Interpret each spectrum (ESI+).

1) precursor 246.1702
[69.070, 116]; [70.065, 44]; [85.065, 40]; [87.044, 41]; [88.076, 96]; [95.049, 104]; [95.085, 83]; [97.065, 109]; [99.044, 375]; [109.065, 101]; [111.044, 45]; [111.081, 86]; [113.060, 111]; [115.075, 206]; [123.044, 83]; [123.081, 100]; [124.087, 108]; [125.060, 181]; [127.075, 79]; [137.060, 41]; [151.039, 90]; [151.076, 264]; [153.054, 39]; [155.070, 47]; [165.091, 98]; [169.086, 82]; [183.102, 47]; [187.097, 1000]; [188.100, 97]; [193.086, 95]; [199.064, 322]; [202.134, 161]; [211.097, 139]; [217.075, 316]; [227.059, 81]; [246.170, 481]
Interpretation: Ion C12H24NO4+, likely [M]+ of C12H24NO4; structure open. Confidence 0.76. Eluted at 1.0 min.
Ranked candidates for C12H24NO4 [M]+: 2-(6-carboxyhexanoyloxy)ethyl-trimethylazanium, C[N+](C)(C)CCOC(=O)CCCCCC(=O)O (in silico), p=0.12; something else, p=0.88
Assigned peaks: 69.070 C5H9+ (loss of C7H15NO4); 70.065 C4H8N+ (loss of C8H16O4); 87.044 C4H7O2+ (loss of C8H17NO2); 88.076 C4H10NO+ (loss of C8H14O3); 95.049 C6H7O+ (loss of C6H17NO3); 95.085 C7H11+ (loss of C5H13NO4); 97.065 C6H9O+ (loss of C6H15NO3); 99.044 C5H7O2+ (loss of C7H17NO2); 109.065 C7H9O+ (loss of C5H15NO3); 111.044 C6H7O2+ (loss of C6H17NO2); 111.081 C7H11O+ (loss of C5H13NO3); 113.060 C6H9O2+ (loss of C6H15NO2); 115.075 C6H11O2+ (loss of C6H13NO2); 123.044 C7H7O2+ (loss of C5H17NO2); 125.060 C7H9O2+ (loss of C5H15NO2); 127.075 C7H11O2+ (loss of C5H13NO2); 151.076 C9H11O2+ (loss of C3H13NO2); 165.091 C10H13O2+ (loss of C2H11NO2); 169.086 C9H13O3+ (loss of C3H11NO); 183.102 C10H15O3+ (loss of C2H9NO); 187.097 C9H15O4+ (loss of C3H9N); 246.170 C12H24NO4+ precursor

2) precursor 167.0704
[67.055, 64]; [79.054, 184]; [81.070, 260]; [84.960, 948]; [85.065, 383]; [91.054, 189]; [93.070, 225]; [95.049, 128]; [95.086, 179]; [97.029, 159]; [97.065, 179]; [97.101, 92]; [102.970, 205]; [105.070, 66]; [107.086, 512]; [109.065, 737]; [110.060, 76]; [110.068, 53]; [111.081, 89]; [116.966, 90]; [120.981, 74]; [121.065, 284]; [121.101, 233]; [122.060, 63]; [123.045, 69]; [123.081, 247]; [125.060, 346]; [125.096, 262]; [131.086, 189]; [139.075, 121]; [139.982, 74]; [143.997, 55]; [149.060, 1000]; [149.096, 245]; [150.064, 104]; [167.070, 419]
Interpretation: Ion C9H11O3+, likely [M+H]+ of C9H10O3; structure open. Confidence 0.84. Eluted at 1.0 min.
Ranked candidates for C9H10O3 [M+H]+: 3-phenyllactic acid, O=C(O)C(O)Cc1ccccc1, p=0.06; 3-[5-(hydroxymethyl)furan-2-yl]-2-methylprop-2-enal, CC(C=O)=Cc1ccc(CO)o1, p=0.04; something else, p=0.90
Assigned peaks: 67.055 C5H7+ (loss of C4H4O3); 79.054 C6H7+ (loss of C3H4O3); 81.070 C6H9+ (loss of C3H2O3); 85.065 C5H9O+ (loss of C4H2O2); 91.054 C7H7+ (loss of C2H4O3); 93.070 C7H9+ (loss of C2H2O3); 95.049 C6H7O+ (loss of C3H4O2); 95.086 C7H11+ (loss of C2O3); 97.029 C5H5O2+ (loss of C4H6O); 97.065 C6H9O+ (loss of C3H2O2); 105.070 C8H9+ (loss of CH2O3); 109.065 C7H9O+ (loss of C2H2O2); 111.081 C7H11O+ (loss of C2O2); 121.065 C8H9O+ (loss of CH2O2); 123.045 C7H7O2+ (loss of C2H4O); 125.060 C7H9O2+ (loss of C2H2O); 139.075 C8H11O2+ (loss of CO); 149.060 C9H9O2+ (loss of H2O); 167.070 C9H11O3+ precursor

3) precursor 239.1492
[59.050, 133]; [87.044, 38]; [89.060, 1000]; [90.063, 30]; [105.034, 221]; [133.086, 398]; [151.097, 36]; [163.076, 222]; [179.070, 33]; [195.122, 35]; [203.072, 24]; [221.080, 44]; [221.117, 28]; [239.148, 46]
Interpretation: [M+H]+ of C10H22O6; probably pentaethylene glycol, OCCOCCOCCOCCOCCO or a near isomer. Class: Organooxygen compounds. Confidence 0.72. Eluted at 1.0 min.
Ranked candidates for C10H22O6 [M+H]+: pentaethylene glycol, OCCOCCOCCOCCOCCO, p=0.45; something else, p=0.55
Assigned peaks: 59.050 C3H7O+ (loss of C7H16O5); 89.060 C4H9O2+ (loss of C6H14O4); 105.034 C7H5O+ (loss of C3H18O5); 133.086 C6H13O3+ (loss of C4H10O3); 239.148 C10H23O6+ precursor

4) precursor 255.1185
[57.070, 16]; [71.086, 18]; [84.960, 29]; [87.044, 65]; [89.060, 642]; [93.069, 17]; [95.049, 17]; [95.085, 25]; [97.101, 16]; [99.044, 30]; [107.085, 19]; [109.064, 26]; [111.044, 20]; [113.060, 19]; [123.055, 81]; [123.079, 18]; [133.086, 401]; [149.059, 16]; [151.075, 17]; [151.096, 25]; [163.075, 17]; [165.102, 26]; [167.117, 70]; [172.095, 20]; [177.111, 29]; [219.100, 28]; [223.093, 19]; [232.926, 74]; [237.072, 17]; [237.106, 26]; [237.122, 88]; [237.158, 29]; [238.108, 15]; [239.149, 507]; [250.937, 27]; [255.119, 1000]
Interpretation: Tentative composition C11H20NaO5+. This scan alone may not settle the call. Confidence 0.65. Eluted at 1.0 min.
Assigned peaks: 87.044 C4H7O2+ (loss of C7H13NaO3); 89.060 C4H9O2+ (loss of C7H11NaO3); 99.044 C5H7O2+ (loss of C6H13NaO3); 133.086 C6H13O3+ (loss of C5H7NaO2); 177.111 C8H17O4+ (loss of C3H3NaO); 255.119 C11H20NaO5+ precursor

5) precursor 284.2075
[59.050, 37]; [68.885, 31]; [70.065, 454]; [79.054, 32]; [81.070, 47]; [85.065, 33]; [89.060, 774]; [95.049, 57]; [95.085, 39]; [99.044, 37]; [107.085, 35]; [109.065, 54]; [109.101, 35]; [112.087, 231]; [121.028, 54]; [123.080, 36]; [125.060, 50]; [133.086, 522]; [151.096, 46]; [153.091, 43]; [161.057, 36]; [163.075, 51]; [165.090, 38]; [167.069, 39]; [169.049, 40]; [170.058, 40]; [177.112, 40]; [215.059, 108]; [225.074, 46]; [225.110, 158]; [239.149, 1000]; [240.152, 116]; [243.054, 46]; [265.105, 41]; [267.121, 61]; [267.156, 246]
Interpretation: Composition C12H30NO6+; not identified further. Class: Organooxygen compounds. This scan alone may not settle the call. Confidence 0.94. Eluted at 1.0 min.
Assigned peaks: 81.070 C6H9+; 89.060 C4H9O2+ (loss of C8H21NO4); 95.049 C6H7O+ (loss of C6H23NO5); 109.065 C7H9O+ (loss of C5H21NO5); 125.060 C7H9O2+ (loss of C5H21NO4); 133.086 C6H13O3+ (loss of C6H17NO3); 151.096 C6H15O4+ (loss of C6H15NO2); 153.091 C9H13O2+ (loss of C3H17NO4); 239.149 C10H23O6+ (loss of C2H7N)

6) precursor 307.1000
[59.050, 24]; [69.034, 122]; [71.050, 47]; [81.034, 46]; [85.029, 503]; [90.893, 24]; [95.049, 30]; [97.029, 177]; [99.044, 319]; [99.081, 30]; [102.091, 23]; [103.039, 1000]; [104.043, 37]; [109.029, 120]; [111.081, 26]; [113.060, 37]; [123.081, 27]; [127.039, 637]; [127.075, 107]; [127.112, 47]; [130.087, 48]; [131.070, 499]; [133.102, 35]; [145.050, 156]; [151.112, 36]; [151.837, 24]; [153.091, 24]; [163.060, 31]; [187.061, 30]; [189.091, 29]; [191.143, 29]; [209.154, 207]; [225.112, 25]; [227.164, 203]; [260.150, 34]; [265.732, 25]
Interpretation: Ion C12H19O9+, likely [M+H]+ of C12H18O9; structure open. Confidence 0.81. Eluted at 1.0 min.
Assigned peaks: 69.034 C4H5O+; 71.050 C4H7O+; 81.034 C5H5O+; 85.029 C4H5O2+; 97.029 C5H5O2+; 99.044 C5H7O2+; 103.039 C4H7O3+; 109.029 C6H5O2+ (loss of C6H14O7); 127.039 C6H7O3+ (loss of C6H12O6); 127.075 C7H11O2+ (loss of C5H8O7); 127.112 C8H15O+ (loss of C4H4O8); 131.070 C6H11O3+ (loss of C6H8O6); 145.050 C6H9O4+ (loss of C6H10O5)

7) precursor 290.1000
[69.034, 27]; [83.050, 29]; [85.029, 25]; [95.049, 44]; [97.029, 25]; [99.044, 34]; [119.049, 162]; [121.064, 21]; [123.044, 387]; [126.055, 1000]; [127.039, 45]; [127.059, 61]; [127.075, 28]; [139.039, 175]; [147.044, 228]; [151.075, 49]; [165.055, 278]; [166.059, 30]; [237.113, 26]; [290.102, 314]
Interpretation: Ion C15H16NO5+, likely [M+H]+ of C15H15NO5; structure open. Confidence 0.86. Eluted at 1.0 min.
Ranked candidates for C15H15NO5 [M+H]+: Cc1c(O)c(=O)ccn1C(Cc1ccc(O)cc1)C(=O)O, p=0.30; Cc1cc(O)cc(=O)n1C(Cc1ccc(O)cc1)C(=O)O (in silico), p=0.08; something else, p=0.62
Assigned peaks: 95.049 C6H7O+ (loss of C9H9NO4); 119.049 C8H7O+ (loss of C7H9NO4); 123.044 C7H7O2+ (loss of C8H9NO3); 126.055 C6H8NO2+ (loss of C9H8O3); 127.039 C6H7O3+ (loss of C9H9NO2); 139.039 C7H7O3+ (loss of C8H9NO2); 147.044 C9H7O2+ (loss of C6H9NO3); 151.075 C9H11O2+ (loss of C6H5NO3); 165.055 C9H9O3+ (loss of C6H7NO2); 290.102 C15H16NO5+ precursor

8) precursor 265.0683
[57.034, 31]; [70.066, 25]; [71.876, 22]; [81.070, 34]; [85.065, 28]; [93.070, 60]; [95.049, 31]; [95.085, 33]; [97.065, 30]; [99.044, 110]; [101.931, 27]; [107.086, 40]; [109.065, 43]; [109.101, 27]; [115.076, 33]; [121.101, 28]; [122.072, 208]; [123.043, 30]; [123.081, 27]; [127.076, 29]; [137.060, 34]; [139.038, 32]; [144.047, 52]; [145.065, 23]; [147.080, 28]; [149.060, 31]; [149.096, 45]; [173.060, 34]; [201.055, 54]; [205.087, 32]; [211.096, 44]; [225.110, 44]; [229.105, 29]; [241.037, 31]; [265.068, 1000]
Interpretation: Fragments with one fitting formula: 127.076 C7H11O2+, 109.101 C8H13+, 107.086 C8H11+, 95.085 C7H11+, 93.070 C7H9+, 81.070 C6H9+, 70.066 C4H8N+, 57.034 C3H5O+. Eluted at 1.0 min.

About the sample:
Species: Homo sapiens
Mass spectrometer: Q Exactive
This injection: extract: ethanol-water (9:1); material: arm skin swab; time: day 7; method: C18 reverse phase, positive ESI, Q Exactive
Accession: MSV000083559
